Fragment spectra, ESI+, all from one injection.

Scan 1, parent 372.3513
283.264,100 C18H35O2+ (loss of C4H11NO)
372.347,83 C22H46NO3+ precursor
284.265,21
Interpretation: Tentative composition C22H46NO3+. This scan alone may not settle the call. (p = 0.62). RT = 6.2 min.
Candidates for C22H46NO3 [M]+, with the chance of each: 2-hexadecanoyloxyethyl-(2-hydroxyethyl)-dimethylazanium, CCCCCCCCCCCCCCCC(=O)OCC[N+](C)(C)CCO: 26%; not listed: 74%

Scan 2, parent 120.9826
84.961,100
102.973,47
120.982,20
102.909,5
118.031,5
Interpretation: Reads as inorganic or metal-containing ion. This scan alone may not settle the call. (p = 0.62). RT = 6.2 min

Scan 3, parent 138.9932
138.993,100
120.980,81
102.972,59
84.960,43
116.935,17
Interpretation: Reads as inorganic or metal-containing ion. (p = 0.80). RT = 6.2 min

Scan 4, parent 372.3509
372.347,100 C22H46NO3+ precursor
283.263,76 C18H35O2+ (loss of C4H11NO)
284.267,14
Interpretation: Likely 2-hexadecanoyloxyethyl-(2-hydroxyethyl)-dimethylazanium, CCCCCCCCCCCCCCCC(=O)OCC[N+](C)(C)CCO or a close isomer (C22H46NO3, [M]+). (p = 0.82). RT = 6.2 min.
Candidates for C22H46NO3 [M]+, with the chance of each: 2-hexadecanoyloxyethyl-(2-hydroxyethyl)-dimethylazanium, CCCCCCCCCCCCCCCC(=O)OCC[N+](C)(C)CCO: 82%; not listed: 18%

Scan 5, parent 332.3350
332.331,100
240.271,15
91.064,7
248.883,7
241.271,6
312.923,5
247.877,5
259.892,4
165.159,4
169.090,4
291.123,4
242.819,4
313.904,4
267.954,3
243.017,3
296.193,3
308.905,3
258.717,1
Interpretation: Tentative composition C23H42N+. This scan alone may not settle the call. RT = 6.3 min

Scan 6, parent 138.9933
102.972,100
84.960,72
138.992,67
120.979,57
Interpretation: Reads as calcium adduct ion (CaCH7O5+). (p = 0.79). RT = 6.3 min

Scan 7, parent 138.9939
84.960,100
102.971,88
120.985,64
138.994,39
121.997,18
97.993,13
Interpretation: Reads as calcium adduct ion (CaCH7O5+). (p = 0.79). RT = 6.3 min

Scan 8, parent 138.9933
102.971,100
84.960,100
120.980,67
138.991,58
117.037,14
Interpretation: Reads as calcium adduct ion (CaCH7O5+). (p = 0.79). RT = 6.4 min

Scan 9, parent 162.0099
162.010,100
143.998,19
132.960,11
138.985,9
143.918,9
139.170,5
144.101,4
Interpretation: Reads as inorganic or metal-containing ion. This scan alone may not settle the call. (p = 0.76). RT = 6.4 min

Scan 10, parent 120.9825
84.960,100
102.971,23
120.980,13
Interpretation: Reads as inorganic or metal-containing ion. This scan alone may not settle the call. (p = 0.73). RT = 6.4 min

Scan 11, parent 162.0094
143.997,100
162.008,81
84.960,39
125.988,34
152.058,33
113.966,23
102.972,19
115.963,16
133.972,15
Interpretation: Reads as inorganic or metal-containing ion. (p = 0.80). RT = 6.4 min

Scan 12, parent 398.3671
398.365,100 C24H48NO3+ precursor
309.276,90 C20H37O2+ (loss of C4H11NO)
310.280,17
310.925,12
187.121,11
205.919,10
378.230,10
396.739,10
340.065,9
363.198,9
197.012,9
296.296,9 C19H38NO+
361.169,8
321.216,8
272.900,8
245.131,8
379.174,7
219.213,7
214.931,7
360.358,7
294.206,7
317.891,6
Interpretation: Tentative composition C24H48NO3+. This scan alone may not settle the call. (p = 0.75). RT = 6.4 min

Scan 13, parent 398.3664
309.278,100 C20H37O2+ (loss of C4H11NO)
310.274,24 C19H36NO2+ (loss of C5H12O)
232.936,14
297.298,14
296.292,14 C19H38NO+
369.872,11
380.187,11
310.915,10
276.893,9
275.855,9
361.311,9
366.947,8
396.205,8
325.674,8
343.156,8
105.069,8 C8H9+
379.175,8
373.221,8
247.876,8
333.854,8
169.126,7
297.168,7
Interpretation: Likely formula C24H48NO3 ([M]+, ion C24H48NO3+). This scan alone may not settle the call. (p = 0.75). RT = 6.4 min.
Candidates for C24H48NO3 [M]+, with the chance of each: CCCCCCCCC=CCCCCCCCC(=O)OCC[N+](C)(C)CCO: 46%; not listed: 54%

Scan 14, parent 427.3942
324.326,100 C21H42NO+
427.389,27 C25H51N2O3+ precursor
325.330,22
326.334,3
Interpretation: Tentatively carboxymethyl-dimethyl-[3-(octadecanoylamino)propyl]azanium, CCCCCCCCCCCCCCCCCC(=O)NCCC[N+](C)(C)CC(=O)[O-] or a related isomer (C25H50N2O3, [M+H]+). (p = 0.69). RT = 6.4 min.
Candidates for C25H50N2O3 [M+H]+, with the chance of each: carboxymethyl-dimethyl-[3-(octadecanoylamino)propyl]azanium, CCCCCCCCCCCCCCCCCC(=O)NCCC[N+](C)(C)CC(=O)[O-]: 69%; CC(C)CCCCCCCCCCCCCCC(=O)NCCC[N+](C)(C)CC(=O)[O-]: 6%; not listed: 25%

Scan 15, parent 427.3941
324.326,100 C21H42NO+
427.391,24 C25H51N2O3+ precursor
325.328,24
Interpretation: Tentatively carboxymethyl-dimethyl-[3-(octadecanoylamino)propyl]azanium, CCCCCCCCCCCCCCCCCC(=O)NCCC[N+](C)(C)CC(=O)[O-] or a related isomer (C25H50N2O3, [M+H]+). (p = 0.57). RT = 6.5 min.
Candidates for C25H50N2O3 [M+H]+, with the chance of each: carboxymethyl-dimethyl-[3-(octadecanoylamino)propyl]azanium, CCCCCCCCCCCCCCCCCC(=O)NCCC[N+](C)(C)CC(=O)[O-]: 57%; not listed: 43%

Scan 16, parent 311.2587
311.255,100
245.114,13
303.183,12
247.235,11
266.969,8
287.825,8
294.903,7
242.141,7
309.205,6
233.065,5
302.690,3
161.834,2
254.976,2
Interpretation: The ion is C17H36NaO3+. Another ion of the same compound would help confirm this. RT = 7.0 min

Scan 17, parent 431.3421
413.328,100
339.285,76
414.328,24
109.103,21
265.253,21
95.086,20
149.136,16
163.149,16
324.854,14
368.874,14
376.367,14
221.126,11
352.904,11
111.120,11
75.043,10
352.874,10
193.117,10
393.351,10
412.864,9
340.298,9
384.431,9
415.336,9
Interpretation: Unassigned. RT = 7.0 min

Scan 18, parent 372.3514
296.294,100 C19H38NO+ (loss of C3H8O2)
297.295,22
95.088,5
329.210,4
313.174,4
Interpretation: Tentatively N,N-bis(2-hydroxyethyl)octadecanamide, CCCCCCCCCCCCCCCCCC(=O)N(CCO)CCO or a related isomer (C22H45NO3, [M+H]+). This scan alone may not settle the call. (p = 0.54). RT = 7.2 min.
Candidates for C22H45NO3 [M+H]+, with the chance of each: N,N-bis(2-hydroxyethyl)octadecanamide, CCCCCCCCCCCCCCCCCC(=O)N(CCO)CCO: 54%; not listed: 46%

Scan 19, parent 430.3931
296.295,100 C19H38NO+
430.391,34 C25H52NO4+ precursor
297.303,20
413.328,13
354.332,12
341.322,11 C25H41+ (loss of H11NO4)
397.834,11
325.328,11
178.100,11
245.867,9
353.293,9
300.892,9
320.855,8
374.803,8
381.854,8
232.153,7 C11H22NO4+
428.331,7
414.828,6
289.971,5
Interpretation: Tentative composition C25H52NO4+. This scan alone may not settle the call. (p = 0.82). RT = 7.5 min

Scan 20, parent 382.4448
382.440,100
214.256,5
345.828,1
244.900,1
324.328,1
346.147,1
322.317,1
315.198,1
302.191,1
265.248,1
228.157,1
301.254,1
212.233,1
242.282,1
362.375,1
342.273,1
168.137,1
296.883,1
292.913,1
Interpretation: Tentative composition C26H56N+. This scan alone may not settle the call. RT = 7.6 min

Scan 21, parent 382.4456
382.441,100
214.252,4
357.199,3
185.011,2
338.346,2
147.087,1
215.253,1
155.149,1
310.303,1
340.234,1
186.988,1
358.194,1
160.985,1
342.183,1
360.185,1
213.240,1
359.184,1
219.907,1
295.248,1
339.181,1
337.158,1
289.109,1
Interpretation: Tentative composition C26H56N+. This scan alone may not settle the call. RT = 7.7 min

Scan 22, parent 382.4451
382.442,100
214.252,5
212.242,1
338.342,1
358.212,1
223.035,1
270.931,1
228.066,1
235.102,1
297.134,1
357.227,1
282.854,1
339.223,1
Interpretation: Tentative composition C26H56N+. This scan alone may not settle the call. RT = 7.7 min

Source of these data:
Species: Homo sapiens
Instrument: maXis
Study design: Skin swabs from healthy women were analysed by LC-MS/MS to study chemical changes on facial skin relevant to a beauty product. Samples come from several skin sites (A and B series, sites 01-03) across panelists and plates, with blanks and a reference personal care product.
Sample: extract: ethanol-water 1:1; clinical group: healthy; material: facial skin swab; method: C18 reverse phase, ESI positive, maXis
Project: Shiseido skin samples
Tags: skin, beauty products
